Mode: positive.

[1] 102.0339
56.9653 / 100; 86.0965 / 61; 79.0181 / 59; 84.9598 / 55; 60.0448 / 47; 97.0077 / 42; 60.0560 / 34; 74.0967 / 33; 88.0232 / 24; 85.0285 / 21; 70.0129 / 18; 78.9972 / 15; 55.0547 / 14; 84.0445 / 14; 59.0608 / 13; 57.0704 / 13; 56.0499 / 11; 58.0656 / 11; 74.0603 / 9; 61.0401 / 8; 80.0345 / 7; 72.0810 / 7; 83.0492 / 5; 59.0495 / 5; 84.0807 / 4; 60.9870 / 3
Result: Formula: undetermined. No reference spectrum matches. tR 1.3 min.

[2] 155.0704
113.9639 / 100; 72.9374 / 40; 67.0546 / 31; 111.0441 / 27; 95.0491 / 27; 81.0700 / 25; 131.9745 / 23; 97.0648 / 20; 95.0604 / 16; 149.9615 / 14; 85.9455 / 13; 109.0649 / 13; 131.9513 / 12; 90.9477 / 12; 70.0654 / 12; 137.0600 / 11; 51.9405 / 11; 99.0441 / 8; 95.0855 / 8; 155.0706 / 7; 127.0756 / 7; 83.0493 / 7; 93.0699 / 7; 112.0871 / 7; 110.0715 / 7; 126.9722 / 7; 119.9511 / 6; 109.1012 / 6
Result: Precursor loses H2O to 137.0600, CH2O2 to 109.0649, C2H4O2 to 95.0491, C2H2O3 to 81.0700. Small ions: 137.0600 C8H9O2+, 127.0756 C7H11O2+, 111.0441 C6H7O2+, 110.0715 C5H8N3+, 109.0649 C7H9O+, 99.0441 C5H7O2+, 97.0648 C6H9O+, 95.0855 C7H11+, 95.0604 C5H7N2+, 95.0491 C6H7O+, 93.0699 C7H9+, 83.0493 C5H7O+, 81.0700 C6H9+, 67.0546 C5H7+. Formula: undetermined. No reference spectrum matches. tR 1.4 min.

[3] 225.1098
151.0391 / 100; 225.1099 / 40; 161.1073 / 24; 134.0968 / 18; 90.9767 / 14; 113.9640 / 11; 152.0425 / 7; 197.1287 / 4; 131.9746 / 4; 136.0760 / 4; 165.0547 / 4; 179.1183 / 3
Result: Ion formula probably C10H18NaO4+. This scan alone may not settle the call. Some main peaks are unassigned, so the spectrum may be mixed. tR 1.4 min.

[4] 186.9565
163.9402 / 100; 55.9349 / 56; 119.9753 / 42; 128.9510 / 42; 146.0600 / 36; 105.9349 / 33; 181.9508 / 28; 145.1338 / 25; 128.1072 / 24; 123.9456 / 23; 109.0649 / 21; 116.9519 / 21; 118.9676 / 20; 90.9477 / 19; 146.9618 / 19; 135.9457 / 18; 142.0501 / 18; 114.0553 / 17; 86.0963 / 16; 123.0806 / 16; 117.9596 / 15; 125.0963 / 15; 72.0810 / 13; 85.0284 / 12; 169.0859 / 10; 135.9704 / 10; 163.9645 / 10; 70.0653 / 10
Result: Likely inorganic or metal-containing ion. Confidence 0.80. tR 1.3 min.

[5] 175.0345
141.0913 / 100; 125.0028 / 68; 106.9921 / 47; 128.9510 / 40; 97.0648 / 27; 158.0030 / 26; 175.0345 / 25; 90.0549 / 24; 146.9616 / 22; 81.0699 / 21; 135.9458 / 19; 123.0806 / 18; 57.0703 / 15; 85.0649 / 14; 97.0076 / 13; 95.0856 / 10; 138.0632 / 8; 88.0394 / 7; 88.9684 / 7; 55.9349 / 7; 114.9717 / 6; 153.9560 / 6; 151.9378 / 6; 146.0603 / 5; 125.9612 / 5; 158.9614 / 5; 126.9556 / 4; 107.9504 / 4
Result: Small ions: 88.0394 C3H6NO2+. Formula: undetermined. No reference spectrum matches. tR 1.4 min.

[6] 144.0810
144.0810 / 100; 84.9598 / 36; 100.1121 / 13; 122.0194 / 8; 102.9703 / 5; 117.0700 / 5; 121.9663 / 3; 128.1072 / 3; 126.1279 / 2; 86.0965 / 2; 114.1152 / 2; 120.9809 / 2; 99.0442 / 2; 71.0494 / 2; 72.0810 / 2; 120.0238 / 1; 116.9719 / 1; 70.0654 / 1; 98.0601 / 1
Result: The ion is C10H10N+. Another ion of the same compound would help confirm this. tR 1.3 min.

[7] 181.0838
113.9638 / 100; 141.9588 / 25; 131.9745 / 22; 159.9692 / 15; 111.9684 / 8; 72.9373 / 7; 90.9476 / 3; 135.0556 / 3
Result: The ion is C8H14NaO3+. Another ion of the same compound would help confirm this. Some main peaks are unassigned, so the spectrum may be mixed. tR 1.2 min.

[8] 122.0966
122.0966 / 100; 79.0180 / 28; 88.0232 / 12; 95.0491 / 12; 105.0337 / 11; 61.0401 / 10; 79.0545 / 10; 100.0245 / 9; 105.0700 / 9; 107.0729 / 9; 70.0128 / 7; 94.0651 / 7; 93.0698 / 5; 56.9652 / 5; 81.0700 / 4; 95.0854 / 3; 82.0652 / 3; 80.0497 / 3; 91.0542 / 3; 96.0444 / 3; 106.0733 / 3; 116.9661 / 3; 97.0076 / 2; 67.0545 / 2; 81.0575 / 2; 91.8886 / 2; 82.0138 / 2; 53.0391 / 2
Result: Ion formula probably C8H12N+. This scan alone may not settle the call. tR 1.4 min.

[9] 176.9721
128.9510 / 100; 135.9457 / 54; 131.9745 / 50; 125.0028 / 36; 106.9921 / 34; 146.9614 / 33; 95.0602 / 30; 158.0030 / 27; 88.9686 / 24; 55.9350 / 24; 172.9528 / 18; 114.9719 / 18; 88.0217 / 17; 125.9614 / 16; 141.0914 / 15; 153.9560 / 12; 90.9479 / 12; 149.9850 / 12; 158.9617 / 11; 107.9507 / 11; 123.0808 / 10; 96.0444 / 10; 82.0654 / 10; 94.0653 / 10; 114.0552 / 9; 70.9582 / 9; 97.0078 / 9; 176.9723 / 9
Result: Likely inorganic or metal-containing ion. Confidence 0.80. tR 1.3 min.

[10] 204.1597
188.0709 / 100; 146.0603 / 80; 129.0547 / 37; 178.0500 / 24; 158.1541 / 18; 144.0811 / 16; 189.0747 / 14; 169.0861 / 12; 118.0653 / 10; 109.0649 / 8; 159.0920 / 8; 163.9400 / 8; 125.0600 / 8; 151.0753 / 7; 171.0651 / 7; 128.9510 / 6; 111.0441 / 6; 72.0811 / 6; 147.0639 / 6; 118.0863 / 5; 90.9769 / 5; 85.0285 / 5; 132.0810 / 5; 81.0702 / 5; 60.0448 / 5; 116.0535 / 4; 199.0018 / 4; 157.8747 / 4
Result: The ion is C10H22NO3+. This scan alone may not settle the call. Some main peaks are unassigned, so the spectrum may be mixed. tR 1.2 min.

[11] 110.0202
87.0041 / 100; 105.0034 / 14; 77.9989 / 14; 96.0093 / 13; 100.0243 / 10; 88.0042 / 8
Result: Reads as magnesium adduct ion (MgC2H4N3O+). This scan alone may not settle the call. Confidence 0.89. tR 1.1 min.

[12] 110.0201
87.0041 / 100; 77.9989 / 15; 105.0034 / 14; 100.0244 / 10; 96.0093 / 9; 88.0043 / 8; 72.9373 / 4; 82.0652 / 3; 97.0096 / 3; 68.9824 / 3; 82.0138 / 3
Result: Reads as magnesium adduct ion (MgC2H4N3O+). Confidence 0.65. tR 1.4 min.

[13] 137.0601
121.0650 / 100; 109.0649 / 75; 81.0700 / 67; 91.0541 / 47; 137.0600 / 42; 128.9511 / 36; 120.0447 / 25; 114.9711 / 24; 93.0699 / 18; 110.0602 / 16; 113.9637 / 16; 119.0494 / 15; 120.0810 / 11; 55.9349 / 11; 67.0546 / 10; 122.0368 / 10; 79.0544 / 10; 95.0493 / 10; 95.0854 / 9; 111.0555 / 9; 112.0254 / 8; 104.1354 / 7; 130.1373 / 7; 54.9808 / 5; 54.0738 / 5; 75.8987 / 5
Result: Precursor loses H2O to 119.0494, CO to 109.0649, CO2 to 93.0699, CH2O2 to 91.0541. Candidate ion formulas, none certain: C8H9O2+, score 0.88. Assuming C8H9O2+: peaks explained: 119.0494 C8H7O+, 109.0649 C7H9O+, 95.0493 C6H7O+, 93.0699 C7H9+, 91.0541 C7H7+, 81.0700 C6H9+, 79.0544 C6H7+, 67.0546 C5H7+. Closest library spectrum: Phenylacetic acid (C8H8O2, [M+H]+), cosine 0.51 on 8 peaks; too weak to name it. tR 1.4 min.

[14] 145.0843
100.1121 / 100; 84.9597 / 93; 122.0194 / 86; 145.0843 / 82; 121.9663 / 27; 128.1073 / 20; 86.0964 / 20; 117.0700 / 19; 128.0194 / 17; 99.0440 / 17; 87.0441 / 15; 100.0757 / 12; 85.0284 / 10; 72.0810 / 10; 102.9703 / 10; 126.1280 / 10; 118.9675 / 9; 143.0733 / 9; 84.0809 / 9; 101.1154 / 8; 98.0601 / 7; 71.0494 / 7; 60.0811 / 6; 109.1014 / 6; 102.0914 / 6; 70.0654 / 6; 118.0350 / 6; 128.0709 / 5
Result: Small ions: 100.0757 C5H10NO+, 99.0440 C5H7O2+, 98.0601 C5H8NO+, 87.0441 C4H7O2+, 85.0284 C4H5O2+, 72.0810 C4H10N+, 71.0494 C4H7O+, 70.0654 C4H8N+. Formula: undetermined. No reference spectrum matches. tR 1.3 min.

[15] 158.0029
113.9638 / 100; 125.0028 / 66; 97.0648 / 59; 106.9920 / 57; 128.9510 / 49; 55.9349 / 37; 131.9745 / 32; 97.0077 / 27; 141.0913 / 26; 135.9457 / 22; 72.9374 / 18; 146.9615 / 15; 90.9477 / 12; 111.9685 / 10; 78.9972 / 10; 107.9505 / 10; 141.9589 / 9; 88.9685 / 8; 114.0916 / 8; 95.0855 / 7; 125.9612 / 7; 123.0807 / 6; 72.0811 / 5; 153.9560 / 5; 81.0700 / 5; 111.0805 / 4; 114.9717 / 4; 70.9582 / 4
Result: Reads as iron adduct ion (FeC5H10O2+). Confidence 0.97. tR 1.2 min.

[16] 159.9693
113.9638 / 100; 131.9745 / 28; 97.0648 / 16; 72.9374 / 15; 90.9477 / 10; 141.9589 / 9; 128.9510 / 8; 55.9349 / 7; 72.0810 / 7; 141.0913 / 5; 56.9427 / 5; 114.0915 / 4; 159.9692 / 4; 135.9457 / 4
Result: Likely inorganic or metal-containing ion. Confidence 0.80. tR 1.2 min.

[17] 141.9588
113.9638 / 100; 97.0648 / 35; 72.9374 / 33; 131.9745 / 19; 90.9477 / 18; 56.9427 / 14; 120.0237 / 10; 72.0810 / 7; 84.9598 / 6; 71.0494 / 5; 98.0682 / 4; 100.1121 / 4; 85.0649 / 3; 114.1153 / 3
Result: Reads as iron adduct ion (FeC3H4NO2+). Confidence 0.97. tR 1.1 min.

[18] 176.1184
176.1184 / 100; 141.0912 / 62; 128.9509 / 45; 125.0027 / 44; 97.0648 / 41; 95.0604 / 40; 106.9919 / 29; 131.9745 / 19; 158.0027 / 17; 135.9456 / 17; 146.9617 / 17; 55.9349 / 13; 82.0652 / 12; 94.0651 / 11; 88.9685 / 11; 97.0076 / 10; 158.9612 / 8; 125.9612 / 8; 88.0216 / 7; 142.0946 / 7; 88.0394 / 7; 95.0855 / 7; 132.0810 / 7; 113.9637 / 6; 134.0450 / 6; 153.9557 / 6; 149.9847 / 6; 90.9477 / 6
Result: Ion formula probably C10H14N3+. This scan alone may not settle the call. Some main peaks are unassigned, so the spectrum may be mixed. tR 1.2 min.

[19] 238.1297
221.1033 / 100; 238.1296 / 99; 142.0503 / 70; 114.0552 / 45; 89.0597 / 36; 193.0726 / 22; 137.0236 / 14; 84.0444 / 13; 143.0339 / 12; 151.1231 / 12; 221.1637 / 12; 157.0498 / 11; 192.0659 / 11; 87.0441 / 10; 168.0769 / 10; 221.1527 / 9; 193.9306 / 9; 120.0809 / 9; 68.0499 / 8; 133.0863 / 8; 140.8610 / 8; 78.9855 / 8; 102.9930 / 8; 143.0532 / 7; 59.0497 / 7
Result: Precursor loses NH3 to 221.1033, C2H7N to 193.0726. Small ions: 168.0769 C7H10N3O2+, 133.0863 C6H13O3+, 120.0809 C8H10N+, 89.0597 C4H9O2+, 87.0441 C4H7O2+, 59.0497 C3H7O+. Often a marker: 89.0597 (polyethylene glycol unit); isomers are possible. Formula: undetermined. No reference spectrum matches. tR 1.2 min.

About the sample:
Source: Homo sapiens
Mass spectrometer: Q Exactive
Preparation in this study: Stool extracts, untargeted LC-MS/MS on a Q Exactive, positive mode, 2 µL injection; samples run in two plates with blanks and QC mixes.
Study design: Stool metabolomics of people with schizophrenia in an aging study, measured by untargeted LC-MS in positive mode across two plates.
Clinical group: schizophrenia
Material: stool
Method: positive mode, Q Exactive
Title: Schizophrenia and aging study
